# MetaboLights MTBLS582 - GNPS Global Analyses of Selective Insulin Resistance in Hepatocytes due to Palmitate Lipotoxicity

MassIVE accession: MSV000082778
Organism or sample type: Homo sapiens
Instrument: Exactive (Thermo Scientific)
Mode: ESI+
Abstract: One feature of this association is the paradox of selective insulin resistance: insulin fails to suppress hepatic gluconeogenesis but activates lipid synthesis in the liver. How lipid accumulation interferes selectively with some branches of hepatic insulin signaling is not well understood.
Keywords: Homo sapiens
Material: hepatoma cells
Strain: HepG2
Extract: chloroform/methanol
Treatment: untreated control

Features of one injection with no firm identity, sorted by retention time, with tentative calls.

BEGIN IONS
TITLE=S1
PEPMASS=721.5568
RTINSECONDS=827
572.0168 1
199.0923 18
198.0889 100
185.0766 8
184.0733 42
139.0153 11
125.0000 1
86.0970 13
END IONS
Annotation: A weak lead: PC 31:0, C39H78NO8P, [M+H]+. What was isolated is the M+1 isotope of that ion.

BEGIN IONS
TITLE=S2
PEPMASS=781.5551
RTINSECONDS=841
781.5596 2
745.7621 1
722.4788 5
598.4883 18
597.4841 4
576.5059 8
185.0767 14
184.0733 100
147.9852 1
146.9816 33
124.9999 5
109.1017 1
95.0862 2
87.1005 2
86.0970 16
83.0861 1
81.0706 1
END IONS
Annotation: Tentative composition C42H80NNaO8P+. What was isolated is the M+1 isotope of that ion.

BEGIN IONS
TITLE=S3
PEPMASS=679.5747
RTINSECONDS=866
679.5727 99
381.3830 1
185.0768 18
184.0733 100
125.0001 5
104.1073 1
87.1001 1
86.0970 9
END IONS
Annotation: Fragments with one fitting formula: 86.0970 C5H12N+. Formula candidates: C37H80N2O6P+ (72% of fragment height).

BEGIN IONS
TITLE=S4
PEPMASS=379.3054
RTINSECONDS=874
345.9837 5
219.1380 4
218.9484 5
159.1329 4
133.0858 64 C6H13O3+
127.9020 4
89.0603 100 C4H9O2+
85.1019 46 C6H13+
83.0861 5 C6H11+
END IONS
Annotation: Tentatively 2-[2-[2-[2-(2-decoxyethoxy)ethoxy]ethoxy]ethoxy]ethanol, CCCCCCCCCCOCCOCCOCCOCCOCCO or a related isomer (C20H42O6, [M+H]+). Class: Organooxygen compounds.
Ranked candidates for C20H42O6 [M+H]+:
2-[2-[2-[2-(2-decoxyethoxy)ethoxy]ethoxy]ethoxy]ethanol, CCCCCCCCCCOCCOCCOCCOCCOCCO: 0.36
CCCCCCC(C)CCOCCOCCOCCOCCOCCO: 0.06
something else: 0.58

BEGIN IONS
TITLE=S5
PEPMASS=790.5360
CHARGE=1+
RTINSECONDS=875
693.8066 7
649.5187 100
640.1293 7
633.6744 7
596.5491 7
581.5372 6
265.2533 7 C18H33O+
198.0889 9 C6H17NO4P+
186.0781 22
185.0771 26
184.0732 84 C5H15NO4P+
135.1171 9 C10H15+
131.0856 7 C10H11+
121.1014 11 C9H13+
109.1019 9 C8H13+
107.0863 8 C8H11+
95.0859 26 C7H11+
93.0705 22 C7H9+
91.0546 13 C7H7+
83.0862 8 C6H11+
81.0705 8 C6H9+
79.0548 11 C6H7+
END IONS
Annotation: The ion is C45H77NO8P+. Class: Glycerophospholipids.

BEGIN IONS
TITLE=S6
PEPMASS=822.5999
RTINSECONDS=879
754.5323 22 C46H75O6P+•
695.4605 25
571.4684 42
549.4858 16
439.2225 2
200.0963 1
199.0926 4
198.0889 100 C6H17NO4P+
184.0730 9
146.9816 59
139.0153 11 C3H8O4P+
135.1168 1
109.1014 1
95.0861 3
92.1047 1
86.0970 30 C5H12N+
83.0862 1
81.0705 2
END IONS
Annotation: Tentative composition C47H85NO8P+.

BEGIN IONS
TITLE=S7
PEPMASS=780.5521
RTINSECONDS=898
780.5496 2 C44H79NO8P+ precursor
721.4776 4
597.4840 15
575.5048 5 C37H67O4+
184.0733 100 C5H15NO4P+
146.9817 22
124.9999 6 C2H6O4P+
95.0860 2
86.0971 17 C5H12N+
83.0862 1
81.0707 2
END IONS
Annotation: Likely the lipid PC 36:5 (C44H78NO8P, [M+H]+).

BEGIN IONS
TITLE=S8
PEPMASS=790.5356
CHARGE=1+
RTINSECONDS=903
649.5189 100
588.1035 6
339.2914 9 C21H39O3+
265.2534 7 C18H33O+
186.0783 20
185.0766 13
184.0732 85 C5H15NO4P+
164.0082 7
146.9821 8
131.0854 7 C10H11+
121.1013 13 C9H13+
109.1017 12 C8H13+
105.0702 11 C8H9+
97.1017 9 C7H13+
95.0861 28 C7H11+
93.0704 26 C7H9+
91.0548 21 C7H7+
90.0920 6 C4H12NO+
86.0971 12 C5H12N+
83.0863 10 C6H11+
81.0705 26 C6H9+
79.0548 11 C6H7+
END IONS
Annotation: The ion is C45H77NO8P+. Class: Glycerophospholipids.

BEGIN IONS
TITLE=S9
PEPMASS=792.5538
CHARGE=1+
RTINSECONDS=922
651.5325 32
609.4859 9 C33H70O7P+
576.5059 23
575.4991 4
267.9266 2
184.0732 100 C5H15NO4P+
146.9816 9
135.1165 4
131.0853 3
125.0002 3
121.1011 4
109.1013 3
102.0554 4
97.1014 3
95.0860 12 C7H11+
93.0702 3
92.1118 5
91.0548 4 C7H7+
86.0971 11 C5H12N+
83.0860 4 C6H11+
81.0703 9 C6H9+
79.0548 3
END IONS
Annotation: Tentative composition C45H79NO8P+. Class: Glycerophospholipids.

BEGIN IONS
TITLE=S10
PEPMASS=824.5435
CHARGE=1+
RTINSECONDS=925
756.5479 11
697.4718 11
625.5184 25
573.4816 14
339.2891 39
199.0925 16
198.0889 100 C6H17NO4P+
184.0735 10 C5H15NO4P+
146.9817 22
139.0155 13 C3H8O4P+
121.1014 9 C9H13+
119.0860 8 C9H11+
109.1017 10 C8H13+
105.0703 8 C8H9+
102.0554 46 C4H8NO2+
97.1018 8 C7H13+
95.0860 17 C7H11+
93.0705 10 C7H9+
91.0548 12 C7H7+
86.0970 23 C5H12N+
83.0861 9 C6H11+
81.0706 16 C6H9+
END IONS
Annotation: Ion C45H79NO10P+, likely [M+H]+ of C45H78NO10P; structure open. Class: Glycerophospholipids.
Ranked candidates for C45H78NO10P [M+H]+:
CCCCCC=CCC=CCC=CCC=CCCCC(=O)OCC(COP(=O)(O)OCCNCC(=O)O)OC(=O)CCCCCCCC=CCCCCCCCC: 0.13
CCCCCC=CCC=CCC=CCC=CCCCC(=O)OC(COC(=O)CCCCCCCC=CCCCCCCCC)COP(=O)(O)OCCNCC(=O)O (in silico): 0.08
something else: 0.79

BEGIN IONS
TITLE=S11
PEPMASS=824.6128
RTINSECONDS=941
756.5455 14
697.4755 13
625.5202 10
573.4808 18
572.4697 2
551.5008 7
339.2895 12
222.0135 2
199.0928 7
198.0889 100 C6H17NO4P+
184.0732 11 C5H15NO4P+
146.9817 36
139.0154 15 C3H8O4P+
109.1018 3
105.0702 3
102.0554 15 C4H8NO2+
97.1016 2
95.0861 7 C7H11+
93.0703 2
86.0971 27 C5H12N+
83.0862 2
81.0706 7 C6H9+
END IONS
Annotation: Tentative composition C47H87NO8P+.

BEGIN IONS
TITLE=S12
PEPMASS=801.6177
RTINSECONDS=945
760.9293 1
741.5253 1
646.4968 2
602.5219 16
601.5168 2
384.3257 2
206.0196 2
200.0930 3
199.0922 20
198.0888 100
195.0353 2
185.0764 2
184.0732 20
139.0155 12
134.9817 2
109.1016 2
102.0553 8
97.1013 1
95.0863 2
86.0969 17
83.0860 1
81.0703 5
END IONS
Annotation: Fragments with one fitting formula: 102.0553 C4H8NO2+, 86.0969 C5H12N+, 81.0703 C6H9+.

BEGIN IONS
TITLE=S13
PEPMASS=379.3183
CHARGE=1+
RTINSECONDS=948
379.3180 100 C22H44NaO3+ precursor
223.9863 1
133.0858 11
95.8639 1
89.0602 15
85.1018 5 C6H13+
83.0861 1 C6H11+
END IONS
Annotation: Tentative composition C22H44NaO3+.

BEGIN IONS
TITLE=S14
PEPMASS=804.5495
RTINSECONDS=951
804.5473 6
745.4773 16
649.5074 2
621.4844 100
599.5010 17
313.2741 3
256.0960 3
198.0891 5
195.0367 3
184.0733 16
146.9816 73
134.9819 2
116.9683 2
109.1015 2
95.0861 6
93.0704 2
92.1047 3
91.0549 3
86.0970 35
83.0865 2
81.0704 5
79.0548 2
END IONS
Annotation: The ion is C44H80NNaO8P+.

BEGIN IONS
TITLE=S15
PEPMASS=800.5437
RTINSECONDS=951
601.5179 7
384.3243 1
206.0188 2
200.0933 4
199.0923 11
198.0888 100 C6H17NO4P+
184.0733 12 C5H15NO4P+
139.0154 12 C3H8O4P+
134.9817 2
121.1015 1
109.1015 2
102.0552 3
95.0861 3
93.0704 1
86.0970 13 C5H12N+
81.0706 2
END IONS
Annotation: Tentative composition C43H79NO10P+. Class: Glycerophospholipids.

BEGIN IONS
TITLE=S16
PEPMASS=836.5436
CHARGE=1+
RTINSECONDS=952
810.9977 1
799.1683 1
768.5441 2
709.4772 4
653.5411 1
651.5327 13
585.4818 5
226.9883 1
198.0887 4
185.0764 6
184.0732 100 C5H15NO4P+
146.9815 12
131.0855 2
124.9996 6 C2H6O4P+
119.0856 1
117.0696 2
109.1014 2
107.0856 1
95.0860 4 C7H11+
91.0547 2
86.0972 12
81.0703 2
END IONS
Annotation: Tentative composition C46H79NO10P+. This spectrum alone may not be enough to confirm it.

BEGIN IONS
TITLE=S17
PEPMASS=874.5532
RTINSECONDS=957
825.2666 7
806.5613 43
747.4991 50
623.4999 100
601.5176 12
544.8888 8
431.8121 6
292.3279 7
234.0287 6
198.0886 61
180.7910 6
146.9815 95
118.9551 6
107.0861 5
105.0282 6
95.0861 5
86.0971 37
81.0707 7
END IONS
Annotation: Fragments with one fitting formula: 107.0861 C8H11+, 95.0861 C7H11+, 86.0971 C5H12N+. Often a marker: 86.0971 (leucine or isoleucine immonium); isomers are possible.

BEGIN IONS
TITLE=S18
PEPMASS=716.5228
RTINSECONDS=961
575.5030 100
339.2900 3
280.2635 2
265.2516 7
237.2208 8
184.0733 42 C5H15NO4P+
163.1483 2
149.1326 3
135.1165 10 C10H15+
123.1171 6 C9H15+
121.1014 14 C9H13+
111.1170 3
109.1015 12 C8H13+
107.0860 2
105.0702 2
97.1019 10 C7H13+
95.0860 22 C7H11+
93.0703 7 C7H9+
86.0967 3
83.0862 12 C6H11+
81.0706 19 C6H9+
79.0548 2
END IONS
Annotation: The ion is C39H75NO8P+.

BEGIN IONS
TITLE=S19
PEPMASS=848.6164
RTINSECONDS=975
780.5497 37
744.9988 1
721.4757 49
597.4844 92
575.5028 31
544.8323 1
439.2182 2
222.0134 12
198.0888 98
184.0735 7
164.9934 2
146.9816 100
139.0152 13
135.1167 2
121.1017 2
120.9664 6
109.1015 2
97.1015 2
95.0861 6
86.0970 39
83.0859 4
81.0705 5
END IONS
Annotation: Tentative composition C49H87NO8P+.

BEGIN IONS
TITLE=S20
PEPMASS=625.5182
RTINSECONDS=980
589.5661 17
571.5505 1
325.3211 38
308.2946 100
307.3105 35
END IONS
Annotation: The ion is C39H70NaO4+. This ion alone may not settle the call. Some main peaks are unassigned, so the spectrum may be mixed.

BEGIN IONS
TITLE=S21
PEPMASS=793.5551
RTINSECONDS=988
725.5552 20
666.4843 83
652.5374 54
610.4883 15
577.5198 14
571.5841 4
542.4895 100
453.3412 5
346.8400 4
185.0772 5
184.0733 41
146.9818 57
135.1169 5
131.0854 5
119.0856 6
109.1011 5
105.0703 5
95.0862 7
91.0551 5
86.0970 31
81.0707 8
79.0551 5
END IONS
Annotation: Neutral losses: C2H8NO4P to 652.5374. Fragments with one fitting formula: 119.0856 C9H11+, 105.0703 C8H9+, 95.0862 C7H11+, 86.0970 C5H12N+.

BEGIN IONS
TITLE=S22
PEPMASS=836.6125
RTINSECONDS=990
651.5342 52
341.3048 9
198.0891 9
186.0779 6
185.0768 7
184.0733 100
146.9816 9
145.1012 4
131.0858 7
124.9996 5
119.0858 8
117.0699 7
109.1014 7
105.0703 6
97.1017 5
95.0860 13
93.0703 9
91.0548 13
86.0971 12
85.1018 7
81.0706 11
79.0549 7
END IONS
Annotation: Fragments with one fitting formula: 131.0858 C10H11+, 119.0858 C9H11+, 117.0699 C9H9+, 109.1014 C8H13+, 105.0703 C8H9+, 97.1017 C7H13+, 95.0860 C7H11+, 93.0703 C7H9+, 91.0548 C7H7+, 86.0971 C5H12N+, 85.1018 C6H13+, 81.0706 C6H9+, 79.0549 C6H7+.
